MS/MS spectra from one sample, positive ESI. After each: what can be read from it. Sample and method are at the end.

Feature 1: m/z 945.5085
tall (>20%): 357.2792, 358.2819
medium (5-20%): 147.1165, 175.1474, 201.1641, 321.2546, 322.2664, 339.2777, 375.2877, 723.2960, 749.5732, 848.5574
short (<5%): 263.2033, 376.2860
Best ion formula, uncertain: C48H81O14S2+. Retention time: 4.5 min.
Fragment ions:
  749.5732: C45H81O6S+
  375.2877: C24H39O3+
  263.2033: C14H31O2S+
  201.1641: C15H21+
  175.1474: C13H19+
  147.1165: C11H15+

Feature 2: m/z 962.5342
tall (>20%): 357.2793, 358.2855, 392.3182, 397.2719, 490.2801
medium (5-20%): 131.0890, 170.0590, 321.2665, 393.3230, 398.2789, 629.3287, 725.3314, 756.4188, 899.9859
Best ion formula, uncertain: C48H84NO14S2+. This ion alone may not settle the call. Retention time: 4.5 min.
Fragment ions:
  398.2789: C26H38O3+•
  397.2719: C26H37O3+
  392.3182: C21H46NO3S+
  321.2665: C20H35NO2+•
  170.0590: C11H8NO+
  131.0890: C7H15S+

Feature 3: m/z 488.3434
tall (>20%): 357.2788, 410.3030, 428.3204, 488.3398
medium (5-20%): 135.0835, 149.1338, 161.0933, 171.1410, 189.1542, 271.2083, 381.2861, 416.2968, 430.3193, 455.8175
Precursor loses C2H4O2 to 428.3204. Retention time: 4.6 min.

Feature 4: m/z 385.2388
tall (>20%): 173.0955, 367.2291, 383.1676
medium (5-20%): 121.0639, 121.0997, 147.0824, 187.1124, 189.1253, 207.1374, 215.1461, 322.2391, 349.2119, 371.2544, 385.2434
Best ion formula, uncertain: C24H33O4+. Retention time: 4.6 min.

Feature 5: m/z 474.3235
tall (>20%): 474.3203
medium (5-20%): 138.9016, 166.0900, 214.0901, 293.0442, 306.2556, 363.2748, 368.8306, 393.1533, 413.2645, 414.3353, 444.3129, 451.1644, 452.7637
Best ion formula, uncertain: C28H44NO5+. This scan alone may not settle the call. Retention time: 4.6 min.

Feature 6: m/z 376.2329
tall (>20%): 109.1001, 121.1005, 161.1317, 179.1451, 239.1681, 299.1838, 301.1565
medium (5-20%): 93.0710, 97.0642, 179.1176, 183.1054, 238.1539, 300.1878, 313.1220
Ion C18H34NO7+, likely [M+NH4]+ of C18H30O7; structure open. This scan alone may not settle the call. Retention time: 4.6 min.
Fragment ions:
  299.1838: C16H27O5+ (loss of C2H7NO2)
  161.1317: C12H17+
  121.1005: C9H13+
  109.1001: C8H13+
  97.0642: C6H9O+

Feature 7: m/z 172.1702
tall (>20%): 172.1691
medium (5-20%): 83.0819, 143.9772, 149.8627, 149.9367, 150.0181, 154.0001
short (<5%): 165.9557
Best ion formula, uncertain: C10H22NO+. This scan alone may not settle the call. Retention time: 4.6 min.

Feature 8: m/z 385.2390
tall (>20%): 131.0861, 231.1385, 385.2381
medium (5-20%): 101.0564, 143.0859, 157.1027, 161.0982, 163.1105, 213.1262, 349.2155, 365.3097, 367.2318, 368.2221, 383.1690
Tentatively Resibufogenin, CC12CCC(O)CC1CCC1C2CCC2(C)C(c3ccc(=O)oc3)CC3OC312 (C24H32O4, [M+H]+). Retention time: 4.7 min.

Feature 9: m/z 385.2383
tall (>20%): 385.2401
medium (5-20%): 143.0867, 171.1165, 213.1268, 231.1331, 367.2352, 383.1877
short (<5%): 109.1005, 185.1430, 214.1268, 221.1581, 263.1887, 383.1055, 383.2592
Small ions: 171.1165 C13H15+, 109.1005 C8H13+. Retention time: 4.7 min.

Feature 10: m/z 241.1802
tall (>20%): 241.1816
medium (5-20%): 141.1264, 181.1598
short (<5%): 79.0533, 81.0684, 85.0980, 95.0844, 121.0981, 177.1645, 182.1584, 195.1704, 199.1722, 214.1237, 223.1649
Precursor loses C2H4O2 to 181.1598, CH2O2 + H2O to 177.1645. Small ions: 79.0533 C6H7+. Retention time: 4.9 min.

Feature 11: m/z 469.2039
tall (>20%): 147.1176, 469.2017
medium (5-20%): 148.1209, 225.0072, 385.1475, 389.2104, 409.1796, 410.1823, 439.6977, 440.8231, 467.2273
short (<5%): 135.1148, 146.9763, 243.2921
Best ion formula, uncertain: C21H34NaO10+. Retention time: 4.9 min.

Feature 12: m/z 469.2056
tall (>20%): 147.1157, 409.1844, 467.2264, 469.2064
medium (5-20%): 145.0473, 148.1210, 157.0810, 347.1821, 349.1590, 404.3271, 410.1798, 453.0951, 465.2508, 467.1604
Best ion formula, uncertain: C21H34NaO10+. This scan alone may not settle the call. Retention time: 4.9 min.

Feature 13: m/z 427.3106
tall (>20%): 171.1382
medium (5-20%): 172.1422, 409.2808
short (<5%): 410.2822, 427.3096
Small ions: 171.1382 C10H19O2+. Tentative formulas, best first: C22H43N4O2S+ (60% of fragment height). Retention time: 4.9 min.

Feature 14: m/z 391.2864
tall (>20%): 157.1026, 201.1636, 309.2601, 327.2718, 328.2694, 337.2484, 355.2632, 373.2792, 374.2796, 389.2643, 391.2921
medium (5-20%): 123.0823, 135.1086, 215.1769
Best ion formula, uncertain: C24H39O4+. This scan alone may not settle the call. Retention time: 4.9 min.

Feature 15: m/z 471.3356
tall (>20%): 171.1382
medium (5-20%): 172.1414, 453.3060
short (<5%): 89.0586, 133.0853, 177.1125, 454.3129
Small ions: 171.1382 C10H19O2+. Tentative formulas, best first: C27H43N4O3+ (61% of fragment height). Retention time: 4.9 min.

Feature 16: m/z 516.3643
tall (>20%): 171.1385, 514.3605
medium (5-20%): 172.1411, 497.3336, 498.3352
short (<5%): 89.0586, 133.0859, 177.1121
Small ions: 171.1385 C10H19O2+. Tentative formulas, best first: C26H50N3O7+ (54% of fragment height). Retention time: 5.0 min.

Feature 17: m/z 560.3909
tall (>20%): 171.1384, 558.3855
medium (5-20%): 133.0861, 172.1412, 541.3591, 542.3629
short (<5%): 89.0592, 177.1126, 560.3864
Small ions: 171.1384 C10H19O2+, 133.0861 C6H13O3+. Retention time: 5.0 min.

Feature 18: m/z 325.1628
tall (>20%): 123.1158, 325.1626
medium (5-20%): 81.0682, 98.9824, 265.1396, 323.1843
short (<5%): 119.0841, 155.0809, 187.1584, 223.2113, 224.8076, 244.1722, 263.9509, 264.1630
Best ion formula, uncertain: C15H26NaO6+. Retention time: 5.0 min.

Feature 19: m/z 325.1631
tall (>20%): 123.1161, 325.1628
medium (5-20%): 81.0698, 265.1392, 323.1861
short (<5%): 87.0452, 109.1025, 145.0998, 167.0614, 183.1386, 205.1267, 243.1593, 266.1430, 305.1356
Best ion formula, uncertain: C15H26NaO6+. This scan alone may not settle the call. Retention time: 5.0 min.
Fragment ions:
  325.1628: C15H26NaO6+ precursor
  265.1392: C13H22NaO4+ (loss of C2H4O2)
  243.1593: C13H23O4+ (loss of C2H3NaO2)
  183.1386: C11H19O2+
  123.1161: C9H15+
  81.0698: C6H9+

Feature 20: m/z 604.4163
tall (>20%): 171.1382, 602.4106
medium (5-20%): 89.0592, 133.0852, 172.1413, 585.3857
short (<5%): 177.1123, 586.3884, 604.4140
Small ions: 171.1382 C10H19O2+, 89.0592 C4H9O2+. Retention time: 5.0 min.

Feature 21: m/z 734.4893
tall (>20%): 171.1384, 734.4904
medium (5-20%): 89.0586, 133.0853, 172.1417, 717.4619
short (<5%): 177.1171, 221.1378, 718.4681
[M+NH4]+ of C34H68O15, probably CCCCCCCC(=O)OCCOCCOCCOCCOCCOCCOCCOCCOCCOCCOCCOCCOCCO. Class: Fatty Acyls. Retention time: 5.0 min.
Fragment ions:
  734.4904: C34H72NO15+ precursor
  717.4619: C34H69O15+ (loss of NH3)
  171.1384: C10H19O2+ (*CCOC(=O)CCCCCCC)
  133.0853: C6H13O3+ (*CCOCCOCCO)
  89.0586: C4H9O2+ (*CCOCCO)
Chance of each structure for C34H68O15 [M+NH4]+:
  CCCCCCCC(=O)OCCOCCOCCOCCOCCOCCOCCOCCOCCOCCOCCOCCOCCO 0.74
  CCCCC(CC)C(=O)OCCOCCOCCOCCOCCOCCOCCOCCOCCOCCOCCOCCOCCO 0.04
  not listed 0.22

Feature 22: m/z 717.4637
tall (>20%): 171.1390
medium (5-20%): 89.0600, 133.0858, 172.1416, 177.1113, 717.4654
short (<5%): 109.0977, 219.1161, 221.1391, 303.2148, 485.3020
Best ion formula, uncertain: C34H69O15+. This scan alone may not settle the call. Retention time: 5.0 min.

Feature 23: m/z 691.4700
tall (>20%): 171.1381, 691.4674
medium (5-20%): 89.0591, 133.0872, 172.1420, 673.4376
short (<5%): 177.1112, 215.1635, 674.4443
Small ions: 171.1381 C10H19O2+, 89.0591 C4H9O2+. Retention time: 5.0 min.

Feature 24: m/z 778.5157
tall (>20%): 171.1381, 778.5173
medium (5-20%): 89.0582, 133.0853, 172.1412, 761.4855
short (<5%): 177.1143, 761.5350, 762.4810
[M+NH4]+ of C36H72O16, probably CCCCCCCC(=O)OCCOCCOCCOCCOCCOCCOCCOCCOCCOCCOCCOCCOCCOCCO. Class: Fatty Acyls. Retention time: 5.0 min.
Fragment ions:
  778.5173: C36H76NO16+ precursor
  761.4855: C36H73O16+ (loss of NH3)
  171.1381: C10H19O2+ (*CCOC(=O)CCCCCCC)
  133.0853: C6H13O3+ (*CCOCCOCCO)
Chance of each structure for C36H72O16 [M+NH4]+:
  CCCCCCCC(=O)OCCOCCOCCOCCOCCOCCOCCOCCOCCOCCOCCOCCOCCOCCO 0.71
  CCCCC(CC)C(=O)OCCOCCOCCOCCOCCOCCOCCOCCOCCOCCOCCOCCOCCOCCO 0.04
  not listed 0.25

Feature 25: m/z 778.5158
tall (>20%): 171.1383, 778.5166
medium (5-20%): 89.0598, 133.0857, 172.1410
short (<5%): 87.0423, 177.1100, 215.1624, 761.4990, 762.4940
[M+NH4]+ of C36H72O16, probably CCCCCCCC(=O)OCCOCCOCCOCCOCCOCCOCCOCCOCCOCCOCCOCCOCCOCCO. Class: Fatty Acyls. Retention time: 5.0 min.
Fragment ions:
  778.5166: C36H76NO16+ precursor
  171.1383: C10H19O2+ (*CCOC(=O)CCCCCCC)
  133.0857: C6H13O3+ (*CCOCCOCCO)
  89.0598: C4H9O2+ (*CCOCCO)
Chance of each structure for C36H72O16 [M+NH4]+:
  CCCCCCCC(=O)OCCOCCOCCOCCOCCOCCOCCOCCOCCOCCOCCOCCOCCOCCO 0.72
  CCCCC(CC)C(=O)OCCOCCOCCOCCOCCOCCOCCOCCOCCOCCOCCOCCOCCOCCO 0.04
  not listed 0.24

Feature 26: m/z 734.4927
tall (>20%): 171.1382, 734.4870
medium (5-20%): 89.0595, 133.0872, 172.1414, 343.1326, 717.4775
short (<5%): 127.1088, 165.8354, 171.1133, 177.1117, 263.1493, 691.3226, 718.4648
Small ions: 171.1382 C10H19O2+, 89.0595 C4H9O2+. Retention time: 5.1 min.

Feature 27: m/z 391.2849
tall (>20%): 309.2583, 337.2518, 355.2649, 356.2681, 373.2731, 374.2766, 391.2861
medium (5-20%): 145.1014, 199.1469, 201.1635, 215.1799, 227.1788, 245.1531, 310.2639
Tentatively 12-Ketolithocholic acid, CC(CCC(=O)O)C1CCC2C3CCC4CC(O)CCC4(C)C3CC(=O)C12C (C24H38O4, [M+H]+). Class: Steroids and steroid derivatives. Retention time: 5.1 min.
Fragment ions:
  391.2861: C24H39O4+ precursor
  373.2731: C24H37O3+ (loss of H2O)
  337.2518: C24H33O+ (loss of 3 H2O)
  309.2583: C23H33+ (loss of CH6O4)
  245.1531: C16H21O2+
  227.1788: C17H23+
  215.1799: C16H23+
  201.1635: C15H21+
  199.1469: C15H19+
  145.1014: C11H13+
Chance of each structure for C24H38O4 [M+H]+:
  12-Ketolithocholic acid, CC(CCC(=O)O)C1CCC2C3CCC4CC(O)CCC4(C)C3CC(=O)C12C 0.60
  CC(CCC(=O)O)C1CCC2C3CCC4CCCCC4(C)C3C(=O)C(O)C12C 0.07
  3beta-Hydroxy-11-oxo-5beta-cholan-24-oic Acid, CC(CCC(=O)O)C1CCC2C3CCC4CC(O)CCC4(C)C3C(=O)CC12C 0.04
  3a,7k-chenodeoxy-cholic-acid, CC(CCC(=O)O)C1CCC2C3C(=O)CC4CC(O)CCC4(C)C3CCC12C 0.04
  7beta-Hydroxy-12-oxo-5beta-cholan-24-oic Acid, CC(CCC(=O)O)C1CCC2C3C(O)CC4CCCCC4(C)C3CC(=O)C12C 0.04
  not listed 0.21

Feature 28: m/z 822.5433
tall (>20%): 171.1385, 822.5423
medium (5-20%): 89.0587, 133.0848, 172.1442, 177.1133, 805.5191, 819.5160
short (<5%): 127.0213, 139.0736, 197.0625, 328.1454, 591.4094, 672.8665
Best ion formula, uncertain: C38H80NO17+. This ion alone may not settle the call. Retention time: 5.1 min.
Fragment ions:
  822.5423: C38H80NO17+ precursor
  805.5191: C38H77O17+ (loss of NH3)
  171.1385: C10H19O2+
  133.0848: C6H13O3+
  89.0587: C4H9O2+

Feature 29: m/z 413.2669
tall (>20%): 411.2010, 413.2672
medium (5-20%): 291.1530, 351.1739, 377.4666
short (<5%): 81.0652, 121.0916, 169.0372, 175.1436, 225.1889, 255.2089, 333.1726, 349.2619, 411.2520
Best ion formula, uncertain: C24H38NaO4+. This scan alone may not settle the call. Retention time: 5.1 min.

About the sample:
Sample origin: Homo sapiens
Instrument: maXis
Study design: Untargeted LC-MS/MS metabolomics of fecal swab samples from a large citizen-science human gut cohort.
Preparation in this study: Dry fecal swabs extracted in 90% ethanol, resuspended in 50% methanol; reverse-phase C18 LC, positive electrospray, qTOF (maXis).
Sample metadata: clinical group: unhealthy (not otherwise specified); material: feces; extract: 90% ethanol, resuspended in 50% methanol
Project: AmericanGut3K dataset
Tags: Fecal
Repository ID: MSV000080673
